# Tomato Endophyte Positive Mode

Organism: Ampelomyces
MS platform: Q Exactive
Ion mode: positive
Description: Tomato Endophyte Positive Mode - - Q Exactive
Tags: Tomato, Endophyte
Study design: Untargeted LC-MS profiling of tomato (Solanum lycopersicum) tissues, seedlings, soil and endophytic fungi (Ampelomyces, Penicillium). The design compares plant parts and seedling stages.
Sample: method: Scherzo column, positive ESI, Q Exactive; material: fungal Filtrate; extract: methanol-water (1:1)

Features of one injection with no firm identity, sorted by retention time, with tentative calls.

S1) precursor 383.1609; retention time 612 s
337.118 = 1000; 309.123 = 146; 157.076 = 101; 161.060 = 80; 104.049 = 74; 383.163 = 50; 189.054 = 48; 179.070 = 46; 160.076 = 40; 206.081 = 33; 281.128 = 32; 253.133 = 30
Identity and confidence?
Ranked ion formulas (unconfirmed): C21H23N2O5+ 0.25. By mass alone: 157.076 C10H9N2+, 104.049 C7H6N+.

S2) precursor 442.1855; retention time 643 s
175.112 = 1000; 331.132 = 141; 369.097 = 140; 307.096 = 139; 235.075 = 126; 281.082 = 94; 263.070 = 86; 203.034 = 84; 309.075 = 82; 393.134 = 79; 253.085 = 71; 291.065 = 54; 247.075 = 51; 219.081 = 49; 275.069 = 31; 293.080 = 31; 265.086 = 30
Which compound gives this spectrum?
Tentatively Butyrolactone I, COC(=O)C1(Cc2ccc(O)c(CC=C(C)C)c2)OC(=O)C(O)=C1c1ccc(O)cc1 (C24H24O7, [M+NH4]+).
Annotated peaks: 175.112 C12H15O+ | 203.034 C11H7O4+ | 219.081 C16H11O+ | 235.075 C16H11O2+ | 247.075 C17H11O2+ | 253.085 C16H13O3+ | 263.070 C17H11O3+ | 281.082 C17H13O4+ | 307.096 C19H15O4+ | 309.075 C18H13O5+ | 331.132 C22H19O3+ | 369.097 C20H17O7+ | 393.134 C23H21O6+
Candidates for C24H24O7 [M+NH4]+, with the chance of each: Butyrolactone I, COC(=O)C1(Cc2ccc(O)c(CC=C(C)C)c2)OC(=O)C(O)=C1c1ccc(O)cc1, p=0.58 | COC(=O)C1(Cc2ccc(CC=C(C)C)c(O)c2)OC(=O)C(O)=C1c1ccc(O)cc1, p=0.03 | other, p=0.39

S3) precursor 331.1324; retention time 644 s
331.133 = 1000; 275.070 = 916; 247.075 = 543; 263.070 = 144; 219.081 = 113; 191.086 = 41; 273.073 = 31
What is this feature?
Best ion formula, uncertain: C22H19O3+.
Annotated peaks: 191.086 C15H11+ | 219.081 C16H11O+ | 247.075 C17H11O2+ | 263.070 C17H11O3+ | 275.070 C18H11O3+ | 331.133 C22H19O3+ precursor

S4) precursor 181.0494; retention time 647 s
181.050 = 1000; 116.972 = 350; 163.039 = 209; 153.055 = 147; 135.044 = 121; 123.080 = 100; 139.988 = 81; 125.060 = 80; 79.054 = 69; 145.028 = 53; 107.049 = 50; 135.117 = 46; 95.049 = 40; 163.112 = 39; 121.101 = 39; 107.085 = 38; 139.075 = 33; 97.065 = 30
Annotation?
Ion formula C9H9O4+; adduct and structure open.
Annotated peaks: 79.054 C6H7+ | 95.049 C6H7O+ | 97.065 C6H9O+ | 107.049 C7H7O+ | 125.060 C7H9O2+ | 135.044 C8H7O2+ | 145.028 C9H5O2+ | 153.055 C8H9O3+ | 163.039 C9H7O3+ | 181.050 C9H9O4+ precursor

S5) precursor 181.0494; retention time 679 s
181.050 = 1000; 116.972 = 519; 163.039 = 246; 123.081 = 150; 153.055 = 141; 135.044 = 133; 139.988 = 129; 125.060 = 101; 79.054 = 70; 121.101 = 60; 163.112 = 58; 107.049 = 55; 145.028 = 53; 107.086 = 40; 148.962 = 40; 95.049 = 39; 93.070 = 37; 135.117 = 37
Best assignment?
Ion formula C9H9O4+; adduct and structure open.

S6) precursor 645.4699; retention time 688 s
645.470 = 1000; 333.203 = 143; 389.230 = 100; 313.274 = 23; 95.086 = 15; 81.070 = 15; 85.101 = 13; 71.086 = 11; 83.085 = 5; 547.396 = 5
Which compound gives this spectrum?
Best ion formula, uncertain: C37H66NaO7+.
Annotated peaks: 71.086 C5H11+ | 81.070 C6H9+ | 85.101 C6H13+ | 95.086 C7H11+ | 313.274 C19H37O3+ | 333.203 C18H30NaO4+ | 389.230 C21H34NaO5+ | 645.470 C37H66NaO7+ precursor

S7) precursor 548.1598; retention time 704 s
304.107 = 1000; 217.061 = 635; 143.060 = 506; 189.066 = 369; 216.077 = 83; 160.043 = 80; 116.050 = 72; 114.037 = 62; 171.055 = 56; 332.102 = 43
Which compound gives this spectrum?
Likely formula C27H25N5O6S ([M+H]+, ion C27H26N5O6S+).
Annotated peaks: 114.037 C5H8NS+ | 116.050 C8H6N+ | 143.060 C9H7N2+ | 160.043 C6H10NO2S+ | 189.066 C10H9N2O2+ | 216.077 C11H10N3O2+
Candidates for C27H25N5O6S [M+H]+, with the chance of each: CC1(C)SC2C(NC(=O)C(NC(=O)c3cnc(-c4ccccc4)[nH]c3=O)c3ccccc3)C(=O)N2C1C(=O)O (in silico), p=0.12 | other, p=0.88

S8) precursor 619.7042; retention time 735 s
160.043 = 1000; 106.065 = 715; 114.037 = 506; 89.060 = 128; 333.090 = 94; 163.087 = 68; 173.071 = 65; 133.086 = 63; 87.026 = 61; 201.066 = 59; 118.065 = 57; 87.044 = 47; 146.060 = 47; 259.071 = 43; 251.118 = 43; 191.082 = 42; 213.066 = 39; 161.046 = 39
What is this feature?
By mass alone: 133.086 C6H13O3+, 118.065 C8H8N+, 106.065 C7H8N+, 89.060 C4H9O2+.
